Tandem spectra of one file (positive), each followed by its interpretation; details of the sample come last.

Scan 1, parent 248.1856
m=248.1854 i=29 (C12H26NO4+ (precursor))
m=232.0977 i=32
m=230.1040 i=55
m=230.0488 i=70
m=224.9277 i=65
m=215.0916 i=34
m=204.1235 i=34 (C9H18NO4+ (C3H8 lost))
m=202.1810 i=28 (C11H24NO2+ (CH2O2 lost))
m=185.1177 i=78 (C10H17O3+ (C2H9NO lost))
m=184.0972 i=32
m=184.0429 i=86
m=167.1068 i=96 (C10H15O2+ (C2H11NO2 lost))
m=158.0270 i=27
m=155.1066 i=86 (C9H15O2+ (C3H11NO2 lost))
m=149.0964 i=30 (C10H13O+ (C2H13NO3 lost))
m=144.0815 i=35
m=127.0759 i=60 (C7H11O2+)
m=125.0964 i=32 (C8H13O+)
m=124.0875 i=30
m=116.0710 i=66 (C5H10NO2+)
m=112.0872 i=24
m=109.0649 i=100 (C7H9O+)
m=86.0602 i=28 (C4H8NO+)
m=85.0650 i=35 (C5H9O+)
m=84.0810 i=29 (C5H10N+)
m=81.0337 i=29 (C5H5O+)
m=70.0656 i=39 (C4H8N+)
m=56.0500 i=38 (C3H6N+)
Composition C12H26NO4+; not identified further. A better scan would help confirm this. Confidence 0.95. Retention 47 s.

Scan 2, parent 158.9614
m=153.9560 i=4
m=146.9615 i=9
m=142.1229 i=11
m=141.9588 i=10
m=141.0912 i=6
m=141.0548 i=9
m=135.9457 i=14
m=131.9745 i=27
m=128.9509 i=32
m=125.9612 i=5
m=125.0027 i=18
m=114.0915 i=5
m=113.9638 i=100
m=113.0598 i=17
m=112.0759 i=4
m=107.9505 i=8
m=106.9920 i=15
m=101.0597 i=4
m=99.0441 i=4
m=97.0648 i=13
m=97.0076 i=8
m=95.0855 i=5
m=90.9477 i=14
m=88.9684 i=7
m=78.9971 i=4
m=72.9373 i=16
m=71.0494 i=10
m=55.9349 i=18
Reads as inorganic or metal-containing ion. Confidence 0.80. Retention 47 s.

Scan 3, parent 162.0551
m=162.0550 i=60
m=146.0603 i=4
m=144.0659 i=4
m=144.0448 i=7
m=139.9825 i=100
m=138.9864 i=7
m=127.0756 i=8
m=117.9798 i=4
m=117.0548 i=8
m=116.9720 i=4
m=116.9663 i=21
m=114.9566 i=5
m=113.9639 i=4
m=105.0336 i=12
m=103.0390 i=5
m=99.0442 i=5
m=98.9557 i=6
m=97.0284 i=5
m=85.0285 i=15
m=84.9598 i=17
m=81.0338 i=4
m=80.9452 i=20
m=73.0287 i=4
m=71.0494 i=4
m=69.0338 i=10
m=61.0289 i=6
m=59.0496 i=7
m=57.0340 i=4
Tentative composition C9H8NO2+. Some main peaks are unassigned, so the spectrum may be mixed. Retention 47 s.

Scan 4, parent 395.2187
m=395.2184 i=96 (C20H31N2O6+ (precursor))
m=378.2107 i=22
m=377.2076 i=72 (C20H29N2O5+ (H2O lost))
m=359.1964 i=49 (C20H27N2O4+ (2 H2O lost))
m=327.3436 i=8
m=308.1493 i=9 (C16H22NO5+ (C4H9NO lost))
m=294.1331 i=8 (C15H20NO5+)
m=287.1749 i=12 (C17H23N2O2+)
m=252.1595 i=15 (C14H22NO3+)
m=250.1442 i=17 (C14H20NO3+)
m=236.1284 i=14 (C13H18NO3+)
m=236.1131 i=14 (C9H18NO6+)
m=233.1493 i=9 (C10H21N2O4+)
m=232.1328 i=18 (C14H18NO2+)
m=217.1257 i=11
m=216.1232 i=100 (C10H18NO4+)
m=214.1228 i=43 (C14H16NO+)
m=202.1231 i=30 (C13H16NO+)
m=140.0709 i=18 (C7H10NO2+)
m=127.0392 i=16 (C6H7O3+)
m=124.0759 i=13 (C7H10NO+)
m=111.0440 i=11 (C6H7O2+)
m=99.0440 i=10 (C5H7O2+)
m=91.8886 i=10
m=84.0809 i=23 (C5H10N+)
m=82.0653 i=10 (C5H8N+)
m=74.0603 i=12 (C3H8NO+)
m=70.0655 i=20 (C4H8N+)
Ion C20H31N2O6+, likely [M+H]+ of C20H30N2O6; structure open. Confidence 0.78. Retention 47 s.

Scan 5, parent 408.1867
m=229.1068 i=8 (C11H17O5+)
m=211.0968 i=13 (C11H15O4+)
m=193.0864 i=6 (C11H13O3+)
m=181.0861 i=3
m=168.0737 i=10
m=167.0703 i=100 (C9H11O3+)
m=85.0285 i=3
[M+NH4]+ of C17H26O10; a weak lead is COc1cc(CC(O)CO)cc(OC)c1OC1OC(CO)C(O)C(O)C1O or something close to it. Confidence 0.53. Retention 48 s.
Structure candidates for C17H26O10 [M+NH4]+, most likely first: COc1cc(CC(O)CO)cc(OC)c1OC1OC(CO)C(O)C(O)C1O 0.53 | Todatriol glucoside, COc1cc(CC(O)COC2OC(CO)C(O)C(O)C2O)cc(O)c1OC 0.10 | COc1cc(CC(O)COC2OC(CO)C(O)C(O)C2O)cc(OC)c1O 0.06 | none of these 0.31

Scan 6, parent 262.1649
m=246.1127 i=9
m=245.1017 i=7
m=244.0968 i=18
m=231.1340 i=7
m=216.1022 i=8
m=183.1017 i=17 (C10H15O3+ (C2H9NO2 lost))
m=181.0859 i=13 (C10H13O3+ (C2H11NO2 lost))
m=169.0862 i=20 (C9H13O3+ (C3H11NO2 lost))
m=167.0706 i=7 (C9H11O3+ (C3H13NO2 lost))
m=165.0911 i=8 (C10H13O2+ (C2H11NO3 lost))
m=164.9301 i=12
m=164.9206 i=17
m=158.1180 i=9 (C8H16NO2+)
m=139.0759 i=10 (C8H11O2+)
m=139.0392 i=11 (C7H7O3+)
m=136.0758 i=8
m=130.0502 i=8
m=128.1072 i=24
m=127.0757 i=13 (C7H11O2+)
m=121.0648 i=8 (C8H9O+)
m=120.0810 i=8
m=111.0442 i=11 (C6H7O2+)
m=86.0964 i=17
m=84.0445 i=9
m=81.0702 i=10 (C6H9+)
m=81.0336 i=100 (C5H5O+)
m=72.0810 i=8
m=70.0654 i=7
Tentative composition C12H24NO5+. Confidence 0.58. Retention 48 s.

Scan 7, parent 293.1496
m=293.1493 i=100 (C15H21N2O4+ (precursor))
m=276.1224 i=4 (C15H18NO4+ (NH3 lost))
m=275.1028 i=4
m=246.1330 i=3
m=202.0869 i=2 (C12H12NO2+ (C3H9NO2 lost))
m=200.1288 i=3 (C10H18NO3+ (C5H3NO lost))
m=198.1128 i=3 (C10H16NO3+ (C5H5NO lost))
m=152.1071 i=5 (C9H14NO+)
m=139.0391 i=2 (C7H7O3+)
m=130.0866 i=16 (C6H12NO2+)
m=116.0707 i=21 (C5H10NO2+)
m=114.0551 i=36 (C5H8NO2+)
m=110.0710 i=2
m=108.0809 i=2 (C7H10N+)
m=99.0442 i=3 (C5H7O2+)
m=96.0444 i=22 (C5H6NO+)
m=95.0490 i=2 (C6H7O+)
m=94.0651 i=5 (C6H8N+)
m=91.8881 i=2
m=88.0757 i=2 (C4H10NO+)
m=86.0966 i=7 (C5H12N+)
m=86.0602 i=3 (C4H8NO+)
m=84.0809 i=17 (C5H10N+)
m=83.0492 i=6 (C5H7O+)
m=81.0336 i=15 (C5H5O+)
m=72.0811 i=4 (C4H10N+)
m=71.0494 i=3 (C4H7O+)
m=70.0654 i=24 (C4H8N+)
Ion C15H21N2O4+, likely [M+H]+ of C15H20N2O4; structure open. A better scan would help confirm this. Confidence 0.78. Retention 48 s.

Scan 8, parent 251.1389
m=251.1389 i=100 (C13H19N2O3+ (precursor))
m=235.1072 i=4 (C12H15N2O3+ (CH4 lost))
m=234.1120 i=7 (C13H16NO3+ (NH3 lost))
m=229.9274 i=4
m=211.9406 i=5
m=207.1132 i=6 (C11H15N2O2+ (C2H4O lost))
m=206.1039 i=7
m=206.0815 i=21 (C11H12NO3+ (C2H7N lost))
m=205.1336 i=4 (C12H17N2O+ (CH2O2 lost))
m=197.1184 i=5 (C11H17O3+ (C2H2N2 lost))
m=192.0887 i=12 (C10H12N2O2+•)
m=188.0714 i=4 (C11H10NO2+ (C2H9NO lost))
m=166.0864 i=16 (C9H12NO2+ (C4H7NO lost))
m=148.1122 i=10 (C10H14N+)
m=137.0461 i=28
m=120.0809 i=11 (C8H10N+)
m=97.0648 i=9 (C6H9O+)
m=90.0550 i=4 (C3H8NO2+)
m=88.0392 i=6 (C3H6NO2+)
m=84.0809 i=7 (C5H10N+)
m=83.0493 i=4 (C5H7O+)
m=81.0529 i=5
m=80.0497 i=59 (C5H6N+)
m=76.0395 i=5 (C2H6NO2+)
m=72.0810 i=4 (C4H10N+)
m=70.0654 i=5 (C4H8N+)
m=69.0702 i=11 (C5H9+)
m=60.0449 i=6 (C2H6NO+)
Tentative composition C13H19N2O3+. Confidence 0.81. Retention 49 s.

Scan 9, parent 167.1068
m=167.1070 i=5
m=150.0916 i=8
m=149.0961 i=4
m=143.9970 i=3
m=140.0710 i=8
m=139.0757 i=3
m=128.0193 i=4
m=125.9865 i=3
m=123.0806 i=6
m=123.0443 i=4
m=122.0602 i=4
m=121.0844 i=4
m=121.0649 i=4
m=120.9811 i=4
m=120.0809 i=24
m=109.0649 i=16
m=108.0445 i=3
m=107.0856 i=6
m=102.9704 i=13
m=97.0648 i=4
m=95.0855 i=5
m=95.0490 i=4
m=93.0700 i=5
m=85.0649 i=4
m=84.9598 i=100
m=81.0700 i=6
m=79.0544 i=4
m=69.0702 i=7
Small ions: 123.0806 C8H11O+, 120.0809 C8H10N+, 109.0649 C7H9O+, 107.0856 C8H11+, 95.0855 C7H11+, 81.0700 C6H9+, 69.0702 C5H9+. No formula scored well. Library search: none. Retention 49 s.

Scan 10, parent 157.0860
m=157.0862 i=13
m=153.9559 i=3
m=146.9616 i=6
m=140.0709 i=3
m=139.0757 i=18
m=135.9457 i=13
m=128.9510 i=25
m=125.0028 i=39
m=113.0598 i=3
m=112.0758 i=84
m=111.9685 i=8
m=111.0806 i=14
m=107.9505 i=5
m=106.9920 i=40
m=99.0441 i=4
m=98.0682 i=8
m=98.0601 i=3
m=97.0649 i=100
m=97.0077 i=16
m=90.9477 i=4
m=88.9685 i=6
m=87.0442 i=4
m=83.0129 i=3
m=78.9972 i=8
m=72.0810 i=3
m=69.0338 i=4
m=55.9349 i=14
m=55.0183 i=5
Ion C8H13O3+, likely [M+H]+ of C8H12O3; structure open. Some main peaks are unassigned, so the spectrum may be mixed. Retention 50 s.

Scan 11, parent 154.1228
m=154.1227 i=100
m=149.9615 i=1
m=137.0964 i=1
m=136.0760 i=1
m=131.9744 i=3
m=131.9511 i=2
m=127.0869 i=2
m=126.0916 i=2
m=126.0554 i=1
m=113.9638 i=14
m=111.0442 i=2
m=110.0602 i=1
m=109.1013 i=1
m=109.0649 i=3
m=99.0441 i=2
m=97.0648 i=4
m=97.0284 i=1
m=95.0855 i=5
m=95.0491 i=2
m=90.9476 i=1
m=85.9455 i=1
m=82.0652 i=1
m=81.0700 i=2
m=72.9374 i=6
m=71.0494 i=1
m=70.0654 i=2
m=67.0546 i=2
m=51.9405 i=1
Composition C9H16NO+; not identified further. Retention 51 s.

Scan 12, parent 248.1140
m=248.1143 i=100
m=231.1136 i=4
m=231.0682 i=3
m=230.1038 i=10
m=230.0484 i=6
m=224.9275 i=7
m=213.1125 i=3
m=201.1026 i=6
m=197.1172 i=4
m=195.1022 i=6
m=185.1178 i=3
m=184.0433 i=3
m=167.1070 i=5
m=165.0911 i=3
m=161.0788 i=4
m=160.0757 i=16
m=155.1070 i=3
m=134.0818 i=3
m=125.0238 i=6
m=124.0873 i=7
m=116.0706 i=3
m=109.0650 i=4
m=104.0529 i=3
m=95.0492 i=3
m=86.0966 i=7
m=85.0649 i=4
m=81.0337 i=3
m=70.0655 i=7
Tentative composition C11H14N5O2+. Retention 52 s.

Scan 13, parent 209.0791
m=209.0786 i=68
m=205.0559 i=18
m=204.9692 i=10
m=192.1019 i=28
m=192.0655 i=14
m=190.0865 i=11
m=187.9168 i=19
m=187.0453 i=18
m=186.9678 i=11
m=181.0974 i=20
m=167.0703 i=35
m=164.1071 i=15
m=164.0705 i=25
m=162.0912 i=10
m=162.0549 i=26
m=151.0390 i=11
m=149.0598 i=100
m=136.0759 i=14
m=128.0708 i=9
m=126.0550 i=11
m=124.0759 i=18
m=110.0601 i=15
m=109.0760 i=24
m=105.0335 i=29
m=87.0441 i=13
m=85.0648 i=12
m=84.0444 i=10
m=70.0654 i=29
Small ions: 136.0759 C8H10NO+, 128.0708 C6H10NO2+, 87.0441 C4H7O2+, 85.0648 C5H9O+, 84.0444 C4H6NO+, 70.0654 C4H8N+. No formula scored well. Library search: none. Retention 52 s.

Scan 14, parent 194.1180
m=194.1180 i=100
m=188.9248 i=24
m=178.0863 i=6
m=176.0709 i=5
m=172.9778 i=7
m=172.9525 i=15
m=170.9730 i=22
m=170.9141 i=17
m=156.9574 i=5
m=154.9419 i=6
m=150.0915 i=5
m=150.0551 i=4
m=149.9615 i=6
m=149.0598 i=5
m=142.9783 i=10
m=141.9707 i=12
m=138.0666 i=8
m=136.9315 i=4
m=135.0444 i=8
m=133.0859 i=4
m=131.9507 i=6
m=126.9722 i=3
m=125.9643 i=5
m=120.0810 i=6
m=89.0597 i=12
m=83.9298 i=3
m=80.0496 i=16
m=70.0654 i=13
Composition C11H16NO2+; not identified further. A better scan would help confirm this. Retention 53 s.

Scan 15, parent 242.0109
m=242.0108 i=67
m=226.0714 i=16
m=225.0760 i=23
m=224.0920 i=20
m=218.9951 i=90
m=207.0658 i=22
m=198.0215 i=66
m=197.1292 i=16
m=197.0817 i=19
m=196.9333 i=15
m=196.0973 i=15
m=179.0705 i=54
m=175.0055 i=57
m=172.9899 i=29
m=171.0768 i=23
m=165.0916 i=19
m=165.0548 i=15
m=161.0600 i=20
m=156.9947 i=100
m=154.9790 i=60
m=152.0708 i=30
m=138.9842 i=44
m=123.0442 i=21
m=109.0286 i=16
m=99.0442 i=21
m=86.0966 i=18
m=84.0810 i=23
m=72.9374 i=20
Reads as iron adduct ion (FeC8H12NO4+). Confidence 0.77. Retention 53 s.

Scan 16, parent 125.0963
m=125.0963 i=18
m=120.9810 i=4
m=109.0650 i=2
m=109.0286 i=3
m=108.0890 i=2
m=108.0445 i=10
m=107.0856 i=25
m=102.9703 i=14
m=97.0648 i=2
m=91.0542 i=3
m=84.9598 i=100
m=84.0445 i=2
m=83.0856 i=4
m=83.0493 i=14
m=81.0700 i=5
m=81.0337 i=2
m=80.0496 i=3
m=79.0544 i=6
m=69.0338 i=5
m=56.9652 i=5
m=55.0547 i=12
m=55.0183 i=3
Ion C8H13O+, likely [M+H]+ of C8H12O; structure open. Some main peaks are unassigned, so the spectrum may be mixed. Retention 54 s.

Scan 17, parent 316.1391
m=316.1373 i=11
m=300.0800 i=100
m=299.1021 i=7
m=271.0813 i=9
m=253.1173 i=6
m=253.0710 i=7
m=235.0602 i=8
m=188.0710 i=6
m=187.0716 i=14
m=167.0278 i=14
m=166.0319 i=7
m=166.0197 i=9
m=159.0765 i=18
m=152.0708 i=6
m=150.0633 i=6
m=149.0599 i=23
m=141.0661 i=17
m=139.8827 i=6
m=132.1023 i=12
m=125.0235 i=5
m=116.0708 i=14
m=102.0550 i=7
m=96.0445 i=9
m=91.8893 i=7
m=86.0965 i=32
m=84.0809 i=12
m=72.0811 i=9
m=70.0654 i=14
Tentative composition C14H22NO7+. A better scan would help confirm this. Retention 54 s.

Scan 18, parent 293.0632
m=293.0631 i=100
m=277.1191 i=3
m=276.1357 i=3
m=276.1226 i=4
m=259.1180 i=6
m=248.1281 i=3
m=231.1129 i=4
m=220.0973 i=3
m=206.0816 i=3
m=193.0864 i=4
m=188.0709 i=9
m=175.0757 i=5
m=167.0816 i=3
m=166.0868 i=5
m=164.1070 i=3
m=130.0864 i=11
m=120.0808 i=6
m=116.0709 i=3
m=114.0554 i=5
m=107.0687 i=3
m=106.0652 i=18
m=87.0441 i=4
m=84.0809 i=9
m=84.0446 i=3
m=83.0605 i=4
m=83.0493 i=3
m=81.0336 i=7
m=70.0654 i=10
Small ions: 130.0864 C6H12NO2+, 116.0709 C5H10NO2+, 114.0554 C5H8NO2+, 106.0652 C7H8N+, 87.0441 C4H7O2+, 84.0809 C5H10N+, 84.0446 C4H6NO+, 83.0605 C4H7N2+, 83.0493 C5H7O+, 81.0336 C5H5O+, 70.0654 C4H8N+. No formula scored well. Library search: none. Retention 54 s.

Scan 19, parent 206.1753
m=202.9808 i=6
m=201.9334 i=5
m=190.0867 i=16
m=189.1118 i=6
m=184.9699 i=16
m=179.9908 i=5
m=178.0503 i=14
m=171.0652 i=13
m=162.1024 i=6
m=162.0913 i=8
m=162.0550 i=6
m=161.0714 i=8
m=161.0599 i=7
m=156.9750 i=9
m=153.0548 i=24
m=144.1104 i=8
m=143.1069 i=100 (C8H15O2+ (C2H9NO lost))
m=143.0703 i=7
m=125.0964 i=45 (C8H13O+ (C2H11NO2 lost))
m=125.0599 i=14
m=120.0808 i=6
m=111.0441 i=7
m=108.0445 i=5
m=107.0856 i=13 (C8H11+ (C2H13NO3 lost))
m=97.1012 i=10 (C7H13+)
m=85.0651 i=5 (C5H9O+)
m=84.9598 i=6
m=71.0495 i=10 (C4H7O+)
Ion C10H24NO3+, likely [M+NH4]+ of C10H20O3; structure open. Confidence 0.81. Retention 55 s.

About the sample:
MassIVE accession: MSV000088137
